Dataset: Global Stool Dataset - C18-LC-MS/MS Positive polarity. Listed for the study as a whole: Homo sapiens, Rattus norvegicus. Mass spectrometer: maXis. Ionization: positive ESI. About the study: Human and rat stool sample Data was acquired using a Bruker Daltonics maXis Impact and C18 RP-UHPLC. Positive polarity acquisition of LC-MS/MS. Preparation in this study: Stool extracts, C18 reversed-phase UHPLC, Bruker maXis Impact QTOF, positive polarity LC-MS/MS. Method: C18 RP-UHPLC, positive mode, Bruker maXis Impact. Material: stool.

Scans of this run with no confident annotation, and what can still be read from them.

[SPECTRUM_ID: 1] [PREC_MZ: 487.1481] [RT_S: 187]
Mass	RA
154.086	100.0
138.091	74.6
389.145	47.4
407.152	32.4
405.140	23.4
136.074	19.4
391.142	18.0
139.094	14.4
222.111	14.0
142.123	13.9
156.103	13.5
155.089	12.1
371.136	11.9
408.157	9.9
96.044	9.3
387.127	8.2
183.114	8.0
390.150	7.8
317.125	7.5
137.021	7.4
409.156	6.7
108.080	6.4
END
By mass alone: 154.086 C8H12NO2+, 142.123 C8H16NO+, 108.080 C7H10N+.

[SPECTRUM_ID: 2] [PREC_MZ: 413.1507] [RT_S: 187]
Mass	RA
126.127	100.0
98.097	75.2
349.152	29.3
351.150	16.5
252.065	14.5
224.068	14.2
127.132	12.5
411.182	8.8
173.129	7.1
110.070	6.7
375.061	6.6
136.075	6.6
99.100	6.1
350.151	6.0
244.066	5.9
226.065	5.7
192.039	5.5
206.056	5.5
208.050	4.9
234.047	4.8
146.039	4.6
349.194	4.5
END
By mass alone: 126.127 C8H16N+, 98.097 C6H12N+.

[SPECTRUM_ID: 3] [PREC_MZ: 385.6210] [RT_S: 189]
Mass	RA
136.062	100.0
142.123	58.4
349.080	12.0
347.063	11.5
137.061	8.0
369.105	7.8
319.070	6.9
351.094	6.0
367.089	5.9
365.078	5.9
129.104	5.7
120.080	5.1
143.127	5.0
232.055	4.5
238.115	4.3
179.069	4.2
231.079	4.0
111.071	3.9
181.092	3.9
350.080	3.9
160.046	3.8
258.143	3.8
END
By mass alone: 142.123 C8H16NO+, 120.080 C8H10N+.

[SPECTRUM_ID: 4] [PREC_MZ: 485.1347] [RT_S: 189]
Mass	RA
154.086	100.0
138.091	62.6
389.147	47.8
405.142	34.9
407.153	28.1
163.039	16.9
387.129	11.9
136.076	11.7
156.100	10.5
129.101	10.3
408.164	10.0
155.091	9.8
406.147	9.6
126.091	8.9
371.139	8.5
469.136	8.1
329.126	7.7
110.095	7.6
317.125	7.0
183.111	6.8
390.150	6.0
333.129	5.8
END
Likely metal adduct ion. Estimated probability 0.54.

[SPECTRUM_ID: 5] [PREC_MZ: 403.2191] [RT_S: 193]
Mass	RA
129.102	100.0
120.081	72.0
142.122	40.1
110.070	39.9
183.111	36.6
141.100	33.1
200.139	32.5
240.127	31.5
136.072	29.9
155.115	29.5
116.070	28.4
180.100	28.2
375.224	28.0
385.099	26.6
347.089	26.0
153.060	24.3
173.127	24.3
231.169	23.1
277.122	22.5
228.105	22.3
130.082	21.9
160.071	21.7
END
Mass differences fit CO to 375.224, C8H13NO5 to 200.139. By mass alone: 129.102 C6H13N2O+, 120.081 C8H10N+, 116.070 C5H10NO2+, 110.070 C5H8N3+.

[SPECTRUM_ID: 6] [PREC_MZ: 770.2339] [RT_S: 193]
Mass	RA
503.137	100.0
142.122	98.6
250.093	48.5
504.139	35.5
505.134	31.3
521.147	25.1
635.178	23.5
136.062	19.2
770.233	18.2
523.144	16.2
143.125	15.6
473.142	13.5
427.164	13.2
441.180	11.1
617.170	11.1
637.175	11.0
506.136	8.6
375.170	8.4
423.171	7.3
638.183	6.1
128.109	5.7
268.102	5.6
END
Best ion formula, uncertain: C34H41N3NaO16+. Another ion of the same compound would help confirm this. Estimated probability 0.62.
Assigned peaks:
  770.233 C34H41N3NaO16+ (precursor)
  635.178 C27H34NNaO15+•
  523.144 C24H27O13+
  505.134 C24H25O12+
  441.180 C27H25N2O4+
  268.102 C9H18NO8+
  250.093 C13H13N3NaO+
  142.122 C8H16NO+

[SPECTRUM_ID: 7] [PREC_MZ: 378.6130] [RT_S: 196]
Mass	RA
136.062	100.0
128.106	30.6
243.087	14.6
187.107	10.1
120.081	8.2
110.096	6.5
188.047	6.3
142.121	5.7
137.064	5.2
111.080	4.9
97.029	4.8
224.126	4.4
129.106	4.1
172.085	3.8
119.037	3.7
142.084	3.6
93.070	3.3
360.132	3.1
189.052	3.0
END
By mass alone: 120.081 C8H10N+, 110.096 C7H12N+.

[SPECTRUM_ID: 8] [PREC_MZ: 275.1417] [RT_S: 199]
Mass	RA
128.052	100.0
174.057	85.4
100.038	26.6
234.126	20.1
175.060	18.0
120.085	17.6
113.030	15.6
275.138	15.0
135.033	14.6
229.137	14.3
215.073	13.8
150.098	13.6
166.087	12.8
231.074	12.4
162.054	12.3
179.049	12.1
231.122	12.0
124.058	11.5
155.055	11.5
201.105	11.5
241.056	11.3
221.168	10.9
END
Mass differences fit CH2O2 to 229.137. Candidate ion formulas, none certain: C12H23N2O3S+, score 0.77. Top candidate: [M+H]+ of C12H22N2O3S. If C12H23N2O3S+: fragments: 229.137 C11H21N2OS+, 215.073 C10H15O3S+, 201.105 C9H17N2OS+, 179.049 C5H11N2O3S+, 174.057 C7H12NO2S+, 166.087 C9H12NO2+, 128.052 C6H10NS+, 100.038 C4H6NO2+.

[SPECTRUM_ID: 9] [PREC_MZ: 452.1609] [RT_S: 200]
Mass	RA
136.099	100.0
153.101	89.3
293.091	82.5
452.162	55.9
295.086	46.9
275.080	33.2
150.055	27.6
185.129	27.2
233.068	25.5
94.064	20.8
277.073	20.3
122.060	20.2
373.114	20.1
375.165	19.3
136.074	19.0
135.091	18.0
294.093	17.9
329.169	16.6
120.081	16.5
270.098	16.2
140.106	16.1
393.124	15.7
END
By mass alone: 135.091 C8H11N2+, 120.081 C8H10N+.

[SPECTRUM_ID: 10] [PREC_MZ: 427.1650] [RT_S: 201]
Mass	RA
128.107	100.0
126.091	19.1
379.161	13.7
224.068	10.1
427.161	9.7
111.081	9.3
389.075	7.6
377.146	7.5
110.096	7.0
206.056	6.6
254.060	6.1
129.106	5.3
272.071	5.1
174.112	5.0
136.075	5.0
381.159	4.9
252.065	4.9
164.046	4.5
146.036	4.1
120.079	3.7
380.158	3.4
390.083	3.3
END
Ion C17H32ClN2O6S+, likely [M+H]+ of C17H31ClN2O6S; structure open. Estimated probability 0.73.
Assigned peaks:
  427.161 C17H32ClN2O6S+ (precursor)
  381.159 C16H30ClN2O4S+ (CH2O2 lost)
  379.161 C16H28ClN2O6+ (CH4S lost)
  377.146 C16H26ClN2O6+ (CH6S lost)
  272.071 C9H19ClNO4S+
  254.060 C9H17ClNO3S+
  224.068 C8H15ClNO4+
  174.112 C8H16NO3+
  164.046 C6H11ClNO2+
  146.036 C6H9ClNO+
  136.075 C8H10NO+
  128.107 C7H14NO+
  126.091 C7H12NO+
  111.081 C7H11O+
  110.096 C7H12N+
Ranked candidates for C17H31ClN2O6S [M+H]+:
  CSC1OC(C(NC(=O)C2CCC(CO)CCN2)C(C)Cl)C(O)C(O)C1O: 0.14
  CSC1OC(C(NC(=O)C2CC(CCO)CCN2)C(C)Cl)C(O)C(O)C1O (in silico): 0.04
  CSC1OC(C(NC(=O)C2CC(CCCO)CN2)C(C)Cl)C(O)C(O)C1O (in silico): 0.04
  other: 0.78

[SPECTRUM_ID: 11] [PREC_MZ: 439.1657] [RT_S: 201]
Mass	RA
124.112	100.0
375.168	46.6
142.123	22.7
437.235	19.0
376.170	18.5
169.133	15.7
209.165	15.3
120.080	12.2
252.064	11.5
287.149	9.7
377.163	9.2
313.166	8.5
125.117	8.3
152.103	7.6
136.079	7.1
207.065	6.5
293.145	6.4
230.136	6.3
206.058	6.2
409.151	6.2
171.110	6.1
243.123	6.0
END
By mass alone: 142.123 C8H16NO+, 124.112 C8H14N+, 120.080 C8H10N+.

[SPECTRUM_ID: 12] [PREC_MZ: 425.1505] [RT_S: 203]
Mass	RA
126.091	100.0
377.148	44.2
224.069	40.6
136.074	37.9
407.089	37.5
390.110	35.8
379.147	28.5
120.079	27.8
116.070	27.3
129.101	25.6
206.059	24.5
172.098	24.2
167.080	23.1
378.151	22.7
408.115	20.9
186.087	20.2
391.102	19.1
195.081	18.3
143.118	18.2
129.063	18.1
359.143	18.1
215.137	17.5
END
Mass differences fit CH4S to 377.148. By mass alone: 143.118 C7H15N2O+, 116.070 C5H10NO2+.

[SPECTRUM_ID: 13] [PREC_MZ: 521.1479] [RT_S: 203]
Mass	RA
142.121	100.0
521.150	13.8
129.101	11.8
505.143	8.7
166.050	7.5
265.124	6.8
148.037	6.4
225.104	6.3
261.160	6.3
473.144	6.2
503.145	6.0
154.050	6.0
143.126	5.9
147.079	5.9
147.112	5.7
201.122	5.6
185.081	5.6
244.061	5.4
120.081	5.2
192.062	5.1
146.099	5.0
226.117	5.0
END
By mass alone: 147.112 C6H15N2O2+, 120.081 C8H10N+.

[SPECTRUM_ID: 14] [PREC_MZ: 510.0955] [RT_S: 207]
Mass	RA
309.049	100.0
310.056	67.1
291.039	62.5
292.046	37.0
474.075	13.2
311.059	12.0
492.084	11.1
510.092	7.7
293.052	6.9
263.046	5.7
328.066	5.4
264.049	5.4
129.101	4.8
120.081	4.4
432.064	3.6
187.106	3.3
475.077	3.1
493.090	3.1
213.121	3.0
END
Mass differences fit H2O to 492.084, 2 H2O to 474.075. Candidate ion formulas, none certain: C24H20N3O8S+, score 0.19.

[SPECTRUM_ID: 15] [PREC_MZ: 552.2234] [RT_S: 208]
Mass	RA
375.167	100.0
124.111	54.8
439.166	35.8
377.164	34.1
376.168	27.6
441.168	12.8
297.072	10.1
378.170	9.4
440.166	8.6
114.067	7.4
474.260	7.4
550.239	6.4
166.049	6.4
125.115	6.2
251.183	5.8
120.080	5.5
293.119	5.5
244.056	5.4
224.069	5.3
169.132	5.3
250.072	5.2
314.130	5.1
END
By mass alone: 124.111 C8H14N+, 120.080 C8H10N+.

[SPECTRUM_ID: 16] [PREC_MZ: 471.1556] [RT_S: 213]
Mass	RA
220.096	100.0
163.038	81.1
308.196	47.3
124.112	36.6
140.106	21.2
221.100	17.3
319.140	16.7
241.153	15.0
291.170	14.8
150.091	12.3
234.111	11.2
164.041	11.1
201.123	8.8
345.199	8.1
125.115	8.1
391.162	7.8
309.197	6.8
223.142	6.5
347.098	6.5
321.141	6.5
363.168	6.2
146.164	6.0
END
By mass alone: 124.112 C8H14N+.

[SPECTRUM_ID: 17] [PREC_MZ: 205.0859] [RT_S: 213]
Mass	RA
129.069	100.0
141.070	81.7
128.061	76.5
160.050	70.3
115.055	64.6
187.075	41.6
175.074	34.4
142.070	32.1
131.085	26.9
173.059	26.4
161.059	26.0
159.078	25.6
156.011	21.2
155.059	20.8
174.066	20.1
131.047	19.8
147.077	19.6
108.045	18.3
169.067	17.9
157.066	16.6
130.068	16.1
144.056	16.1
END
Composition C12H13O3+; not identified further.

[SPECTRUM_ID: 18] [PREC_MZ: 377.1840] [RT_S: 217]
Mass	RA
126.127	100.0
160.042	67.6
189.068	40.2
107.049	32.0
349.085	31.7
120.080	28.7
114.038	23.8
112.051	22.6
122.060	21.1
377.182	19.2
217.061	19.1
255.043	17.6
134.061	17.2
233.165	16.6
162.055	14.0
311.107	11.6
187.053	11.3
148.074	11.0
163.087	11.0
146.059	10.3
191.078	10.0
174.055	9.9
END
By mass alone: 126.127 C8H16N+, 120.080 C8H10N+, 107.049 C7H7O+.

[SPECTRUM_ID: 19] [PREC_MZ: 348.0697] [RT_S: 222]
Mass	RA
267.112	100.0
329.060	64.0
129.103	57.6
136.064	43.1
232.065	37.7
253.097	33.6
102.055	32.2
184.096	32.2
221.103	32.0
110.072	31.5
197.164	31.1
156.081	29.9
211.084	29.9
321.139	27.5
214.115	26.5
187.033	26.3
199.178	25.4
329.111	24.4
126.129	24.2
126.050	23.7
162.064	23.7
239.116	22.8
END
By mass alone: 156.081 C11H10N+, 102.055 C4H8NO2+.

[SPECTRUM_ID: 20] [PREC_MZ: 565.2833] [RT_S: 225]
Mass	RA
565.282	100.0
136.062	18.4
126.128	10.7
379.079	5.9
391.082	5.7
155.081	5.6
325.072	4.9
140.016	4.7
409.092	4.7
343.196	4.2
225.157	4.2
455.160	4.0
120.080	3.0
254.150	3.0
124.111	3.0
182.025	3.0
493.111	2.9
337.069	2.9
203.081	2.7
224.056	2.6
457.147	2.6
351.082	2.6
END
By mass alone: 124.111 C8H14N+, 120.080 C8H10N+.

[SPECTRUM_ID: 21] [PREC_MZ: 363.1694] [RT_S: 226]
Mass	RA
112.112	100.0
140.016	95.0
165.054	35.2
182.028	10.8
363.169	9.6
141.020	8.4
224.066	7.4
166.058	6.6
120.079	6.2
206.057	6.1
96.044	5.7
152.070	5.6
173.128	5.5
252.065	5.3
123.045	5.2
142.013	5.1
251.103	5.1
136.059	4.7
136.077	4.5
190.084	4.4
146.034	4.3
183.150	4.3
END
Best ion formula, uncertain: C22H23N2O3+. Estimated probability 0.55.
Assigned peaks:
  363.169 C22H23N2O3+ (precursor)
  252.065 C15H10NO3+
  165.054 C9H9O3+
  152.070 C8H10NO2+
  112.112 C7H14N+
  96.044 C5H6NO+

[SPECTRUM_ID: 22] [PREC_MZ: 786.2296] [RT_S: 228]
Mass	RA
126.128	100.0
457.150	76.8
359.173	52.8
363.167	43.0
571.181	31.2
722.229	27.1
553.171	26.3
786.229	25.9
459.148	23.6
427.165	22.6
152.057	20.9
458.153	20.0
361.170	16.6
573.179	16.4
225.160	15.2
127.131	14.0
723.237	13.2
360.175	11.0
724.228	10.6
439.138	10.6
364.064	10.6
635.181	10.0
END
By mass alone: 126.128 C8H16N+.
